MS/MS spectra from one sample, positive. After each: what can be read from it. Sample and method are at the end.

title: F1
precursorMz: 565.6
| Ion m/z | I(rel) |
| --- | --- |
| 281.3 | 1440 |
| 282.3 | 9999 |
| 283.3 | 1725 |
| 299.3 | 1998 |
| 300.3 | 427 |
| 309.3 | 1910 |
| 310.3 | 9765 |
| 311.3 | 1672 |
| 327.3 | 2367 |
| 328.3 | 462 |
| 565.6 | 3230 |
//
[M+H]+ of C36H72N2O2; probably N-[2-(hexadecanoylamino)ethyl]octadecanamide, CCCCCCCCCCCCCCCCCC(=O)NCCNC(=O)CCCCCCCCCCCCCCC or a near isomer. Likely class: Fatty Acyls. (p = 0.73). Retention time: 5.6 min.
Candidates for C36H72N2O2 [M+H]+, with the chance of each: N-[2-(hexadecanoylamino)ethyl]octadecanamide, CCCCCCCCCCCCCCCCCC(=O)NCCNC(=O)CCCCCCCCCCCCCCC: 0.73 | none of these: 0.27

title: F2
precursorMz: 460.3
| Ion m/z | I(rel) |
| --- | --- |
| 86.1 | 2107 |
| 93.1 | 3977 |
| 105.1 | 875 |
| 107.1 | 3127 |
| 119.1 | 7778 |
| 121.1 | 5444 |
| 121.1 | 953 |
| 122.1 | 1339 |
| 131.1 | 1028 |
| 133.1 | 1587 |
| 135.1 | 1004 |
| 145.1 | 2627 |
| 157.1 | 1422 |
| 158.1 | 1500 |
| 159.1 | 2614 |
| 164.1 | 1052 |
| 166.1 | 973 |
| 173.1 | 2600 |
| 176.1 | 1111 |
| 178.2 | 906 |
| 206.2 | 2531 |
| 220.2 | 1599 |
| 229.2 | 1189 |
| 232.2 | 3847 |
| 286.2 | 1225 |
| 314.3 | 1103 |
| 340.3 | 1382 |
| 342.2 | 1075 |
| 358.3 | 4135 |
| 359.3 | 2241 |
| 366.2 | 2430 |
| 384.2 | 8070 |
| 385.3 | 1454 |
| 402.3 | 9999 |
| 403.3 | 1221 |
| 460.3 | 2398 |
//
C27H42NO5+; most likely C27H41NO5 as [M+H]+. No structure assigned. (p = 0.75). Retention time: 4.4 min.
Candidates for C27H41NO5 [M+H]+, with the chance of each: CC1=CC2C=C(C)C(C)C3C(CC(C)C)NC(=O)C23OC(=O)CC2OC(C)(C)OC2CCC1 (in silico): 0.11 | none of these: 0.89

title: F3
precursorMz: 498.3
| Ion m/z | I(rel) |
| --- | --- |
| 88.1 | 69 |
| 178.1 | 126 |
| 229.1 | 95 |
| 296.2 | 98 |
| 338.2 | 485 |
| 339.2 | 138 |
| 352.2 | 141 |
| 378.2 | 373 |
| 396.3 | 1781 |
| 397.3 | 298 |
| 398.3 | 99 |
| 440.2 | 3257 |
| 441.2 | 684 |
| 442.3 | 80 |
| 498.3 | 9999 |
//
Likely CC1=CC2C=C(C)C(C)C3C(CC(C)C)NC(=O)C23OC(=O)CC2OC(C)(C)OC2C(O)CC1 (C27H41NO6, [M+Na]+). Likely class: Macrolides and analogues. (p = 0.82). Retention time: 4.0 min.
Candidates for C27H41NO6 [M+Na]+, with the chance of each: CC1=CC2C=C(C)C(C)C3C(CC(C)C)NC(=O)C23OC(=O)CC2OC(C)(C)OC2C(O)CC1: 0.82 | none of these: 0.18

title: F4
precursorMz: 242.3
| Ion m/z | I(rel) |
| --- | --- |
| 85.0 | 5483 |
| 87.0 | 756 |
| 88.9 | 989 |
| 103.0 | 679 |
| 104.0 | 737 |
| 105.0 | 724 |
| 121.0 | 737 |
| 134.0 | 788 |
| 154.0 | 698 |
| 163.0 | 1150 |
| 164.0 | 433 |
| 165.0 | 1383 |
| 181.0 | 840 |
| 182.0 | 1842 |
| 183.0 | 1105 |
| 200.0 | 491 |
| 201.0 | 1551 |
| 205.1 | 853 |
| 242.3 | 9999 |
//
Ion formula probably C16H36N+. This scan alone may not settle the call. Retention time: 3.8 min.

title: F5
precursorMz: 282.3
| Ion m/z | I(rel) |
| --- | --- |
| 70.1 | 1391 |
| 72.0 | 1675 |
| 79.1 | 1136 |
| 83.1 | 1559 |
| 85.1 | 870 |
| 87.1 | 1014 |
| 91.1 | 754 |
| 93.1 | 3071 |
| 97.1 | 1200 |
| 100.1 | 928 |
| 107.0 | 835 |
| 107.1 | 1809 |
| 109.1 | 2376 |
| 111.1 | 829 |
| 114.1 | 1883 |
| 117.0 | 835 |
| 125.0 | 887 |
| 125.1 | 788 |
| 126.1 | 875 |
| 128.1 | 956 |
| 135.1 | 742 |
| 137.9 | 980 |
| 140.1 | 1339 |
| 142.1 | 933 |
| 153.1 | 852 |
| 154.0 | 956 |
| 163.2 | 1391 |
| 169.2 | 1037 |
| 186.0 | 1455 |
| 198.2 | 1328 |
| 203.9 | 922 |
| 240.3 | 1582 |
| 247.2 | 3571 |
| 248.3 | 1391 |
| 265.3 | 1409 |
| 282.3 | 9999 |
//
C18H36NO+; most likely C18H35NO as [M+H]+. No structure assigned. Retention time: 4.6 min.

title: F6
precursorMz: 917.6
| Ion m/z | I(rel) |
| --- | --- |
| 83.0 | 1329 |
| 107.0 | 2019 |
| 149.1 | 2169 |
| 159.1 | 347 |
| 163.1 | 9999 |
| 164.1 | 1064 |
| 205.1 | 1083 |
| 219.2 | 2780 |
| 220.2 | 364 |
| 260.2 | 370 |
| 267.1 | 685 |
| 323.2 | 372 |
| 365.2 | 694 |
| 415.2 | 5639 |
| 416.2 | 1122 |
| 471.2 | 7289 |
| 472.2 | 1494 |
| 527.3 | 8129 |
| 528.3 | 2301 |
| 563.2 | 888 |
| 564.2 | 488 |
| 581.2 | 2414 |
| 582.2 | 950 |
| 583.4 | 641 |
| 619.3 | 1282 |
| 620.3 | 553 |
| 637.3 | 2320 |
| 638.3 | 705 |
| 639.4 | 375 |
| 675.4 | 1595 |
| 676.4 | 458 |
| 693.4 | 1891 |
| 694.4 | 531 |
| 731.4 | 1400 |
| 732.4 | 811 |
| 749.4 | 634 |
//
Tentatively CC(C)(C)c1cc(CCC(=O)OCC(CO)(COC(=O)CCc2cc(C(C)(C)C)c(O)c(C(C)(C)C)c2)COC(=O)CCc2cc(C(C)(C)C)c(O)c(C(C)(C)C)c2)cc(C(C)(C)C)c1O (C56H84O10, [M+H]+). This scan alone may not settle the call. (p = 0.61). Retention time: 5.4 min.
Candidates for C56H84O10 [M+H]+, with the chance of each: CC(C)(C)c1cc(CCC(=O)OCC(CO)(COC(=O)CCc2cc(C(C)(C)C)c(O)c(C(C)(C)C)c2)COC(=O)CCc2cc(C(C)(C)C)c(O)c(C(C)(C)C)c2)cc(C(C)(C)C)c1O: 0.61 | none of these: 0.39

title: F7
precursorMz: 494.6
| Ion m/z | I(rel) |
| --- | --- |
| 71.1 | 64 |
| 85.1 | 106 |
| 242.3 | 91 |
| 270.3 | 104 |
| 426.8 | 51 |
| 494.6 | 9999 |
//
The ion is C34H72N+. Retention time: 5.2 min.

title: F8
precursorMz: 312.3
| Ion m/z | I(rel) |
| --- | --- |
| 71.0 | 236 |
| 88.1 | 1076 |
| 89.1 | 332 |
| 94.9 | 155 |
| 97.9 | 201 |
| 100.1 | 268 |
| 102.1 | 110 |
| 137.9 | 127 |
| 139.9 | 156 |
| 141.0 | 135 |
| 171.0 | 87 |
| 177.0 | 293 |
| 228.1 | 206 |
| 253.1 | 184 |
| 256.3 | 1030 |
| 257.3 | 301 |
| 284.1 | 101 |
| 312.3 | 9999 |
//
Ion formula probably C20H42NO+. (p = 0.82). Retention time: 5.1 min.
Candidates for C20H41NO [M+H]+, with the chance of each: N-butylhexadecanamide, CCCCCCCCCCCCCCCC(=O)NCCCC: 0.11 | none of these: 0.89

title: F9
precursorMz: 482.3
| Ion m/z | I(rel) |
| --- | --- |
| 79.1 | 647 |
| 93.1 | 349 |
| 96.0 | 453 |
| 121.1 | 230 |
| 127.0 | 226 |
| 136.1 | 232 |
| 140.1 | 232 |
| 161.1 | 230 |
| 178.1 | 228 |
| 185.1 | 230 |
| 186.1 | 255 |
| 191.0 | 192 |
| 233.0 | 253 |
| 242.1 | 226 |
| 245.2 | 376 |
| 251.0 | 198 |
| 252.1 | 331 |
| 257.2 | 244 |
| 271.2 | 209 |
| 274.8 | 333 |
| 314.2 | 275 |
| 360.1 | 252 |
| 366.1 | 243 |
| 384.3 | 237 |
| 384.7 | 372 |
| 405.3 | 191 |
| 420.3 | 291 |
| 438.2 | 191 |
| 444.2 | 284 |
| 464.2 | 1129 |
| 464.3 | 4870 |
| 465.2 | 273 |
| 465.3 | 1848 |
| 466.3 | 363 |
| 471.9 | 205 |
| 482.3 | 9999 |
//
Ion formula probably C27H41NNaO5+. Another ion of the same compound would help confirm this. (p = 0.80). Retention time: 4.0 min.

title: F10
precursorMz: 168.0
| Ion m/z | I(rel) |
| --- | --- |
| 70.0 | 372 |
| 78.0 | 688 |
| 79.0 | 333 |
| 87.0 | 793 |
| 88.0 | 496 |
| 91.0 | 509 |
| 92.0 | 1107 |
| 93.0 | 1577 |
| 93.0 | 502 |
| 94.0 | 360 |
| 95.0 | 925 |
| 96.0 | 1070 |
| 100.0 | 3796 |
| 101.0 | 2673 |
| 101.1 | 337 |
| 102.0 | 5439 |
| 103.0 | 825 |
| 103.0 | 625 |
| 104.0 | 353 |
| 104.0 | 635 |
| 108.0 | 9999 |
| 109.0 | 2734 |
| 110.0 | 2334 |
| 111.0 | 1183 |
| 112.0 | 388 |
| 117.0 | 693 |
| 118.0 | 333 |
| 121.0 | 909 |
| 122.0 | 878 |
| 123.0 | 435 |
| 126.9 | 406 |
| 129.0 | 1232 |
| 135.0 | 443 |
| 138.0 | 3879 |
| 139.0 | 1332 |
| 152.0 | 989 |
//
Reads as magnesium adduct ion (MgC5H8N2OS+). (p = 0.67). Retention time: 3.5 min.

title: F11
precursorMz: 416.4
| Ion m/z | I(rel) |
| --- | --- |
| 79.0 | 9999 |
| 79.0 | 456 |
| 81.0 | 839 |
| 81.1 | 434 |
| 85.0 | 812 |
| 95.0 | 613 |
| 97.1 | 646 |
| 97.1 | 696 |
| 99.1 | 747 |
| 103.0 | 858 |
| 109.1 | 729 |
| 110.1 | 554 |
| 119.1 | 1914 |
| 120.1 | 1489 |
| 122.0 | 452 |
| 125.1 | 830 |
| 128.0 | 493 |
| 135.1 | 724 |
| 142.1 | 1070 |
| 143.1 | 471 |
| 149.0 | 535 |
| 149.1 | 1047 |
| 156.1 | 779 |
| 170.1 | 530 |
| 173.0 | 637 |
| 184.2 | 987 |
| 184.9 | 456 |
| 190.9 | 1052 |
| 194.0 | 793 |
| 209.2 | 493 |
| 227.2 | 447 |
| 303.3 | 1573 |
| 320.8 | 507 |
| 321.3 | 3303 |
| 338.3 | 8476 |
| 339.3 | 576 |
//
Ion formula probably C27H46NO2+. Retention time: 5.4 min.

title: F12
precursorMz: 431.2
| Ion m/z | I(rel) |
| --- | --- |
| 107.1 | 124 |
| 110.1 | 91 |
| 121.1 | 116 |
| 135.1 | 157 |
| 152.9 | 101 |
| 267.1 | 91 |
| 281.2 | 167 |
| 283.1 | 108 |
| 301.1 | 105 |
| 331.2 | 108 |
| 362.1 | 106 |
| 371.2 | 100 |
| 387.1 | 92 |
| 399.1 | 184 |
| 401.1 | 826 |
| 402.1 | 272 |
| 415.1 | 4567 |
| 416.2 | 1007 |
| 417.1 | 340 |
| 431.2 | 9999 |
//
Tentatively CC(C)(C)c1ccc2oc(-c3ccc(-c4nc5cc(C(C)(C)C)ccc5o4)s3)nc2c1 (C26H26N2O2S, [M+H]+). Likely class: Benzoxazoles. (p = 0.56). Retention time: 5.3 min.
Candidates for C26H26N2O2S [M+H]+, with the chance of each: CC(C)(C)c1ccc2oc(-c3ccc(-c4nc5cc(C(C)(C)C)ccc5o4)s3)nc2c1: 0.56 | CC1(C)CCN2CCC(C)(C)c3c2c1cc1cc(-c2nc4ccccc4s2)c(=O)oc31: 0.05 | none of these: 0.39

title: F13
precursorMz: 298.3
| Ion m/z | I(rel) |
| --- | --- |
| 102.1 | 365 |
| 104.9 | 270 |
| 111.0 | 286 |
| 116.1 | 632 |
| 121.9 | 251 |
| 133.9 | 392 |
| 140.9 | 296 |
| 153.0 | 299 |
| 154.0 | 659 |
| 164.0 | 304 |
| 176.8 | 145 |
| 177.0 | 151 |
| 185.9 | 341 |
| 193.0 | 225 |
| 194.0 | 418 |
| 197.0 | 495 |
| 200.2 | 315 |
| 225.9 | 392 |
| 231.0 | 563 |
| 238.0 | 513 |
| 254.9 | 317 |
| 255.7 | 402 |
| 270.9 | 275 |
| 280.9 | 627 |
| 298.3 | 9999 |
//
Ion formula probably C19H40NO+. Retention time: 5.0 min.

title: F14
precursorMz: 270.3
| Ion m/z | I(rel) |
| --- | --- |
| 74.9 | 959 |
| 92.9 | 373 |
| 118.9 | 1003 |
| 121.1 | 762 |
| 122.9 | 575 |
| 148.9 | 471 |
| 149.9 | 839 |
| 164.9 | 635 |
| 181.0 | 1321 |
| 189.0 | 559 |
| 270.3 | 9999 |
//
Ion formula probably C18H40N+. Retention time: 4.1 min.

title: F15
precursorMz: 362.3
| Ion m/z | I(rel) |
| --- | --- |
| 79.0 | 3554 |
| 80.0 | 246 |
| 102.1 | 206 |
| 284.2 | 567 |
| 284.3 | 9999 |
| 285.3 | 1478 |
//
Ion formula probably C23H40NO2+. This scan alone may not settle the call. Retention time: 4.9 min.

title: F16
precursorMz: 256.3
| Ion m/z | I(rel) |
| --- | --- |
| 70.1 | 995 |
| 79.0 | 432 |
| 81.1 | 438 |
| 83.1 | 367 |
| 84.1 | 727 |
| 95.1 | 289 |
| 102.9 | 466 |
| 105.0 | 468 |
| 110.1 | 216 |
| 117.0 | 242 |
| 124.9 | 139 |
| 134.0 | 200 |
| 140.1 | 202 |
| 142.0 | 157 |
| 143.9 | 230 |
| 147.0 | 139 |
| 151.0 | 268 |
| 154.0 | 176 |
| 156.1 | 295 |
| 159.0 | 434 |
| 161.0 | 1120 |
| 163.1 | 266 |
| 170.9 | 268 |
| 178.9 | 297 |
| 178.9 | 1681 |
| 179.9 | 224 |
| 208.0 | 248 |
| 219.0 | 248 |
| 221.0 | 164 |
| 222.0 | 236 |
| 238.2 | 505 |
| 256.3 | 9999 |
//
Ion formula probably C16H34NO+. Retention time: 5.0 min.

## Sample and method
Mass spectrometer: Maxis II HD Bruker q-TOF
Preparation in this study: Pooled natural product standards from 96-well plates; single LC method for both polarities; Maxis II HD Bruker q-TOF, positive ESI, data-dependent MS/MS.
Run type: standard
Dataset: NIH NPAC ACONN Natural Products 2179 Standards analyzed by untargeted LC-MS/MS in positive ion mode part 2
